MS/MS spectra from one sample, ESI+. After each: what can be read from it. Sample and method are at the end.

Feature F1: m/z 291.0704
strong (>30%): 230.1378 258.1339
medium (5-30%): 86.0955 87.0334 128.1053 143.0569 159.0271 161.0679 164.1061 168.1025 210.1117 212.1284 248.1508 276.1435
Fragments with one fitting formula: 86.0955 C5H12N+. No formula scored well. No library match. tR 45 s.

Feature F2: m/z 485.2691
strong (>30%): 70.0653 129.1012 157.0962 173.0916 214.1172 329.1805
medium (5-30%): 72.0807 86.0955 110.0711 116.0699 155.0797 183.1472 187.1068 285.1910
C21H37N6O7+; most likely C21H36N6O7 as [M+H]+. No structure assigned. Likely class: Polypeptides. Estimated probability 0.85. tR 198 s.
Ranked candidates for C21H36N6O7 [M+H]+: CC(C)C(NC(=O)CN)C(=O)NCC(=O)NC(C(=O)N1CCCC1C(=O)NCC(=O)O)C(C)C (in silico) 19%; none of these 81%

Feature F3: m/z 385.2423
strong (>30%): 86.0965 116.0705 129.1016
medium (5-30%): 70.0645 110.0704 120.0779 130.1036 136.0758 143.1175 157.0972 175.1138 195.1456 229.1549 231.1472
Best ion formula, uncertain: C18H33N4O5+. Estimated probability 0.88. tR 219 s.

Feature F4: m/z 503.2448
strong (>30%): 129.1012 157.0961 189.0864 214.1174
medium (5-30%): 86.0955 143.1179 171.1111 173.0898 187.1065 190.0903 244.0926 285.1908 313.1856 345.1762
Fragments with one fitting formula: 157.0961 C7H13N2O2+, 129.1012 C6H13N2O+, 86.0955 C5H12N+. No formula scored well. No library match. tR 187 s.

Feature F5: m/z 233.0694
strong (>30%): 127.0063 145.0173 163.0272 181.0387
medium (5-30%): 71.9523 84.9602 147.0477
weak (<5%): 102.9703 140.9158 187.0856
Probably not a sample metabolite as such: calcium adduct ion, CaC8H17O5+. Estimated probability 0.85. tR 147 s.

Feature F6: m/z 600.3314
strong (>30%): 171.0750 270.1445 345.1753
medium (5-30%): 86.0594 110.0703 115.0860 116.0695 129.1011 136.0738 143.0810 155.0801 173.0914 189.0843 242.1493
Best ion formula, uncertain: C26H46N7O9+. This scan alone may not settle the call. Estimated probability 0.63. tR 208 s.

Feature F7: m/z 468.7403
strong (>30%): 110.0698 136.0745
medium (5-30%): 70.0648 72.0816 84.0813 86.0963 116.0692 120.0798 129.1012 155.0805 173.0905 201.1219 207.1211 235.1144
Fragments with one fitting formula: 173.0905 C7H13N2O3+, 136.0745 C8H10NO+, 120.0798 C8H10N+. Commonly read as 136.0745 (tyrosine immonium), 120.0798 (phenylalanine immonium), though other structures fit. No formula scored well. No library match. tR 208 s.

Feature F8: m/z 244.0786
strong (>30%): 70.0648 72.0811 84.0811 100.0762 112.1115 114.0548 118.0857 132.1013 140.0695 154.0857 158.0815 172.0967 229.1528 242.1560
Best ion formula, uncertain: C8H15NNaO6+. This ion alone may not settle the call. Estimated probability 0.70. tR 16 s.

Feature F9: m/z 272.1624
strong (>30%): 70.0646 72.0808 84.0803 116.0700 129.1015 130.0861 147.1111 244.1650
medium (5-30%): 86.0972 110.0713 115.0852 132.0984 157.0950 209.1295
Fragments with one fitting formula: 116.0700 C5H10NO2+, 72.0808 C4H10N+, 70.0646 C4H8N+. Commonly read as 70.0646 (proline immonium), though other structures fit. No formula scored well. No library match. tR 179 s.

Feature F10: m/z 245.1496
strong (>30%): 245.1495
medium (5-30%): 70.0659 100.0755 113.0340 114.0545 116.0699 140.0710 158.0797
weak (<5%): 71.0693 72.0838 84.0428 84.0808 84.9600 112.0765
Fragments with one fitting formula: 114.0545 C5H8NO2+, 113.0340 C4H5N2O2+, 100.0755 C5H10NO+. No formula scored well. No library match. tR 25 s.

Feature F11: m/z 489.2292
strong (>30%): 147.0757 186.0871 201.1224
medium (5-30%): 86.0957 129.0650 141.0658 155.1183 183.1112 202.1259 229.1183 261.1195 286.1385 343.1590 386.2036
Best ion formula, uncertain: C22H34N4NaO7+. This ion alone may not settle the call. Estimated probability 0.70. tR 183 s.

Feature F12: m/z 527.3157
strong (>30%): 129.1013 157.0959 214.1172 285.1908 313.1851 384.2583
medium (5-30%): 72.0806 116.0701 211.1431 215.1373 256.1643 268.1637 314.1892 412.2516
Main product ions: 313.1851 C14H25N4O4+, 214.1172 C9H16N3O3+, 129.1013 C6H13N2O+. C24H43N6O7+; most likely C24H42N6O7 as [M+H]+. No structure assigned. Estimated probability 0.88. tR 218 s.
Ranked candidates for C24H42N6O7 [M+H]+: CC(C)C(NC(=O)CN)C(=O)NCC(=O)NC(C(=O)NC(C(=O)N1CCCC1C(=O)O)C(C)C)C(C)C (in silico) 15%; none of these 85%

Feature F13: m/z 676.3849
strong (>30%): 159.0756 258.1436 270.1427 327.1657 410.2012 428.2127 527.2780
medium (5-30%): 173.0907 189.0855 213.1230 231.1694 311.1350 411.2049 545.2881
Main product ions: 410.2012 C18H28N5O6+, 159.0756 C6H11N2O3+. Best ion formula, uncertain: C29H54N7O11+. Estimated probability 0.69. tR 226 s.

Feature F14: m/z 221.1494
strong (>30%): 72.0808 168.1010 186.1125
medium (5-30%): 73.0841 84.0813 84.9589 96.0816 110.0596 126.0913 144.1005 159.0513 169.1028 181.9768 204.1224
Losses from the precursor: H2O + NH3 to 186.1125. Fragments with one fitting formula: 72.0808 C4H10N+. No formula scored well. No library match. tR 15 s.

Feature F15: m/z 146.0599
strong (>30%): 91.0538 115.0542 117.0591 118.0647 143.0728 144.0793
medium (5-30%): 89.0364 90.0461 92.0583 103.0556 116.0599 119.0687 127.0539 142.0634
Losses from the precursor: CO to 118.0647. Peaks explained: 118.0647 C8H8N+, 91.0538 C7H7+. Composition C9H8NO+; not identified further. May be an in-source fragment. tR 170 s.

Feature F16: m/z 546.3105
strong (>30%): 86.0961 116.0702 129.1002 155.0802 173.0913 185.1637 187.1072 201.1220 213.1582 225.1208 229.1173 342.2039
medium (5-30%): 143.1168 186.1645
C24H44N5O9+; most likely C24H43N5O9 as [M+H]+. No structure assigned. This scan alone may not settle the call. Estimated probability 0.88. tR 201 s.

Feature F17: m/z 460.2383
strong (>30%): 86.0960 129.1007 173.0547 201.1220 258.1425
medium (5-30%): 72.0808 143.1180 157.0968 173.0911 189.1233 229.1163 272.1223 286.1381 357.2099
Fragments: 258.1425 C11H20N3O4+, 201.1220 C9H17N2O3+, 173.0547 C6H9N2O4+, 86.0960 C5H12N+. Best ion formula, uncertain: C19H34N5O8+. Estimated probability 0.69. tR 193 s.

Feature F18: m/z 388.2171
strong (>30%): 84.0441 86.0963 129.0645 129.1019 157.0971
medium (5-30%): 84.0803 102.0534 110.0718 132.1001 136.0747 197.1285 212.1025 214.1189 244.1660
C16H30N5O6+; most likely C16H29N5O6 as [M+H]+. No structure assigned. This scan alone may not settle the call. Estimated probability 0.84. tR 183 s.

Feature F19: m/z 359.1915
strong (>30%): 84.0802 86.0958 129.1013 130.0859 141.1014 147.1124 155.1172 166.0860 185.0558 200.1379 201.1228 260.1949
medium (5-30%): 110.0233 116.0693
C15H27N4O6+; most likely C15H26N4O6 as [M+H]+. No structure assigned. This scan alone may not settle the call. Estimated probability 0.83. tR 196 s.

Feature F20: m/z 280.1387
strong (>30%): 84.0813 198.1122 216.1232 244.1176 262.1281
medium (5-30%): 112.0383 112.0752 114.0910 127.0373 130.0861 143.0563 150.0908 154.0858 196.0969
Losses from the precursor: H2O to 262.1281, 2 H2O to 244.1176, CH2O2 + H2O to 216.1232. Main product ions: 198.1122 C10H16NO3+, 154.0858 C8H12NO2+, 150.0908 C9H12NO+, 130.0861 C6H12NO2+, 127.0373 C6H7O3+, 112.0752 C6H10NO+. C11H22NO7+; most likely C11H21NO7 as [M+H]+. No structure assigned. tR 23 s.

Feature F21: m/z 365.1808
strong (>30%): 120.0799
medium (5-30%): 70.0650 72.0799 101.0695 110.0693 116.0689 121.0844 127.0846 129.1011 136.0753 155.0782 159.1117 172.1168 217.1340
Fragments with one fitting formula: 159.1117 C7H15N2O2+, 136.0753 C8H10NO+, 120.0799 C8H10N+. Commonly read as 120.0799 (phenylalanine immonium), though other structures fit. No formula scored well. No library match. tR 192 s.

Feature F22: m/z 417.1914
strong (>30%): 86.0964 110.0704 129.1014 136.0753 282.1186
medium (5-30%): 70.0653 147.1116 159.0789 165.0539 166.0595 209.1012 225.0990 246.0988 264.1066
Fragments with one fitting formula: 136.0753 C8H10NO+, 110.0704 C5H8N3+, 86.0964 C5H12N+. Commonly read as 136.0753 (tyrosine immonium), 110.0704 (histidine immonium), 86.0964 (leucine or isoleucine immonium), though other structures fit. No formula scored well. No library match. tR 187 s.

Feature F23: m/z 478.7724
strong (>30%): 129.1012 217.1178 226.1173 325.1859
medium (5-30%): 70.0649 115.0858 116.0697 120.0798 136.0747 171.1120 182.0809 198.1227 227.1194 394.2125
Fragments with one fitting formula: 129.1012 C6H13N2O+, 115.0858 C5H11N2O+, 70.0649 C4H8N+. Commonly read as 70.0649 (proline immonium), though other structures fit. No formula scored well. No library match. tR 198 s.

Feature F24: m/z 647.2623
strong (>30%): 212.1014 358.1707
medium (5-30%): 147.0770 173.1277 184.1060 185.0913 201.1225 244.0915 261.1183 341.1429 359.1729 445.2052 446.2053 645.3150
Fragments with one fitting formula: 173.1277 C8H17N2O2+. No formula scored well. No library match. tR 183 s.

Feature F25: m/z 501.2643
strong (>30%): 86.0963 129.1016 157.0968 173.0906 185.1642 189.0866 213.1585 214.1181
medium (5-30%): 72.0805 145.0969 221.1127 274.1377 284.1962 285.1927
C21H37N6O8+; most likely C21H36N6O8 as [M+H]+. No structure assigned. This scan alone may not settle the call. Estimated probability 0.85. tR 190 s.
Ranked candidates for C21H36N6O8 [M+H]+: CC(C)C(NC(=O)CN)C(=O)NCC(=O)NC(C(=O)N1CC(O)CC1C(=O)NCC(=O)O)C(C)C (in silico) 12%; none of these 88%

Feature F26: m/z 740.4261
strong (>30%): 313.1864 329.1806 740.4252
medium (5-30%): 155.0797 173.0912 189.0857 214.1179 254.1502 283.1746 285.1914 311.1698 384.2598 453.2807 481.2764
Fragments with one fitting formula: 173.0912 C7H13N2O3+. No formula scored well. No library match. tR 227 s.

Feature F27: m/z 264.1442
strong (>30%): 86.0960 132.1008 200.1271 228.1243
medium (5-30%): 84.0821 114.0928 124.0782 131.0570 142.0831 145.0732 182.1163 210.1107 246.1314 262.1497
Losses from the precursor: CH2O2 + H2O to 200.1271. C11H22NO6+; most likely C11H21NO6 as [M+H]+. No structure assigned. This scan alone may not settle the call. Estimated probability 0.78. tR 38 s.
Ranked candidates for C11H21NO6 [M+H]+: CC(C)CC(NCC(=O)C(O)C(O)CO)C(=O)O 14%; CC(C)CC(NCC1(O)OCC(O)C1O)C(=O)O (in silico) 12%; none of these 74%

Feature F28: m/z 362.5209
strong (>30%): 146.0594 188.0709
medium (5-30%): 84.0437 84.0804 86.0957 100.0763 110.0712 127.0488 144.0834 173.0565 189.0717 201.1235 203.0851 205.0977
Fragments with one fitting formula: 127.0488 C5H7N2O2+, 86.0957 C5H12N+, 84.0804 C5H10N+. Commonly read as 86.0957 (leucine or isoleucine immonium), though other structures fit. No formula scored well. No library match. tR 170 s.

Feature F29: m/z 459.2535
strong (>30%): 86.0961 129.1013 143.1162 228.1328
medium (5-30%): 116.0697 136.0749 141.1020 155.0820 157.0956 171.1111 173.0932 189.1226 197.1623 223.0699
Fragments with one fitting formula: 136.0749 C8H10NO+, 129.1013 C6H13N2O+, 86.0961 C5H12N+. Commonly read as 136.0749 (tyrosine immonium), 86.0961 (leucine or isoleucine immonium), though other structures fit. No formula scored well. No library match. tR 200 s.

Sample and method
Organism or sample type: Acinonyx jubatus
Acquired on: maXis
Preparation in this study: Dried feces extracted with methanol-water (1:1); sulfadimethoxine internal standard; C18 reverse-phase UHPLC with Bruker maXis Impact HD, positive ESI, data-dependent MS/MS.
Sample: method: C18 positive ESI maXis; health: healthy; time: Pre-transition; material: feces; treatment: diet change to new meat diet
Project: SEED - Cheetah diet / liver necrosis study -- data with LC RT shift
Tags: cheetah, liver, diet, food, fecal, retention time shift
